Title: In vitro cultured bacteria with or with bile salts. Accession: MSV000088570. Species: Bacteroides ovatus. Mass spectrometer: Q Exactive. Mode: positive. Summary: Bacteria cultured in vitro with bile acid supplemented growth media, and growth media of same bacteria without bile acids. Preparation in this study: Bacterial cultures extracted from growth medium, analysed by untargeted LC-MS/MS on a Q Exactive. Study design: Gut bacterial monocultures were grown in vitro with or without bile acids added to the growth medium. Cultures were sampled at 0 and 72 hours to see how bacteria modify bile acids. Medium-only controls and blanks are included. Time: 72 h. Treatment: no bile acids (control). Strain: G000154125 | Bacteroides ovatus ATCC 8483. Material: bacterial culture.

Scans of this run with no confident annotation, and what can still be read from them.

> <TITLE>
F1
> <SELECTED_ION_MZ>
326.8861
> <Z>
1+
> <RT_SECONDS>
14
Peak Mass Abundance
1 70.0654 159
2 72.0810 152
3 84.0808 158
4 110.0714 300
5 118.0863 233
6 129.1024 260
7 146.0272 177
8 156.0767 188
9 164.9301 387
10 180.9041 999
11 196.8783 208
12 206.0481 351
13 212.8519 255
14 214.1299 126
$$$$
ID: Low-mass fragments fit 118.0863 C5H12NO2+, 110.0714 C5H8N3+, 84.0808 C5H10N+, 72.0810 C4H10N+, 70.0654 C4H8N+. Often a marker: 110.0714 (histidine immonium), 84.0808 (lysine or pipecolate immonium), 70.0654 (proline immonium); isomers are possible.

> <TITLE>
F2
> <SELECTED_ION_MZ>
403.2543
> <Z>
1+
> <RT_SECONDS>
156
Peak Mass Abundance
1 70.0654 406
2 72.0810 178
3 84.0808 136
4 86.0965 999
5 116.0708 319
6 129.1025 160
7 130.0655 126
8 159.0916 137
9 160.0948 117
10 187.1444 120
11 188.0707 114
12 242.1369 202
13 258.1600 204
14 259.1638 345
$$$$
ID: Ion C18H35N4O6+, likely [M+H]+ of C18H34N4O6; structure open. Estimated probability 0.87.
Assigned peaks: 70.0654: C4H8N+; 72.0810: C4H10N+; 84.0808: C5H10N+; 86.0965: C5H12N+; 116.0708: C5H10NO2+; 129.1025: C6H13N2O+; 130.0655: C9H8N+; 159.0916: C10H11N2+; 187.1444: C9H19N2O2+; 188.0707: C11H10NO2+; 242.1369: C10H18N4O3+•; 258.1600: C15H20N3O+ (C3H15NO5 lost)

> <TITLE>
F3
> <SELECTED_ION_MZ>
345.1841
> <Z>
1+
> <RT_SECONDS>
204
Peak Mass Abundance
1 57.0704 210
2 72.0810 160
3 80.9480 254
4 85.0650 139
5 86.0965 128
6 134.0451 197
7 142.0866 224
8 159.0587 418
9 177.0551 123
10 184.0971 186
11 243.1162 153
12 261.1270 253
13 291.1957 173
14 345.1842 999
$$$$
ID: Best ion formula, uncertain: C16H29N2O4S+. Estimated probability 0.59.
Possible structures for C16H30N2O5S [M+H-H2O]+ (probability): CC(C)(C)C(=O)OCC(C)(C)C(O)C(=O)NCCC(=O)NCCS, p=14%; something else, p=86%
Assigned peaks: 57.0704: C4H9+; 72.0810: C4H10N+; 85.0650: C5H9O+; 86.0965: C5H12N+; 134.0451: C4H8NO4+; 142.0866: C7H12NO2+; 159.0587: C6H11N2OS+ (C10H18O3 lost); 177.0551: C10H9O3+ (C6H20N2OS lost); 184.0971: C9H14NO3+ (C7H15NOS lost); 243.1162: C11H19N2O2S+ (C5H10O2 lost); 261.1270: C11H21N2O3S+ (C5H8O lost); 345.1842: C16H29N2O4S+ precursor

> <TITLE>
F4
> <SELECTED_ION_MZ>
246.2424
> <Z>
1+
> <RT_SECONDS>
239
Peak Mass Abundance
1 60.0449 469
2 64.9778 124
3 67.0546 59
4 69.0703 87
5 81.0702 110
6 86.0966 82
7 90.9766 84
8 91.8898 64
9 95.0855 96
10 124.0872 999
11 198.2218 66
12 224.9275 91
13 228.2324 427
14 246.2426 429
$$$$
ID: Precursor loses H2O to 228.2324. Low-mass fragments fit 86.0966 C5H12N+, 60.0449 C2H6NO+.

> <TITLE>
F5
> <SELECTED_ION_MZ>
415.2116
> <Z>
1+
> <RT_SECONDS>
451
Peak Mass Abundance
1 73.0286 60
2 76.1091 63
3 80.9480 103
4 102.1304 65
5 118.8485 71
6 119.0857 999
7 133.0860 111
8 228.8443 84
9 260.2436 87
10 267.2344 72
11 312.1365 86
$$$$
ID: Ion formula C24H31O6+; adduct and structure open. Estimated probability 0.96.
Possible structures (probability): Schizandrin, COc1cc2c(c(OC)c1OC)-c1c(cc(OC)c(OC)c1OC)CC(C)(O)C(C)C2 as [M+H-H2O]+, p=30%; Dimethyldibenzylidene sorbitol, Cc1ccc(C2OC3COC(c4ccc(C)c(C)c4)OC3C(C(O)CO)O2)cc1C as [M+H]+, p=10%; CCc1ccc(C2OC3COC(c4ccc(CC)cc4)OC3C(C(O)CO)O2)cc1 as [M+H]+, p=8%; something else, p=52%
Assigned peaks: 73.0286: C3H5O2+; 119.0857: C9H11+

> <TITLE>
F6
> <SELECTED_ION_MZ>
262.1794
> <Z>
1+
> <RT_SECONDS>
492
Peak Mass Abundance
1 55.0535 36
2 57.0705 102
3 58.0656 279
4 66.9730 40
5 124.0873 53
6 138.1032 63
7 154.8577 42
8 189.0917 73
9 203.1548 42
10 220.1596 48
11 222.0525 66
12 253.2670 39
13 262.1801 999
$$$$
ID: Best ion formula, uncertain: C16H24NO2+. This scan alone may not settle the call. Estimated probability 0.86.
Possible structures for C16H25NO3 [M+H-H2O]+ (probability): Axomadol, COc1cccc(C2(O)CC(O)CCC2CN(C)C)c1, p=22%; something else, p=78%
Assigned peaks: 55.0535: C4H7+; 57.0705: C4H9+; 58.0656: C3H8N+; 189.0917: C12H13O2+ (C4H11N lost); 262.1801: C16H24NO2+ precursor
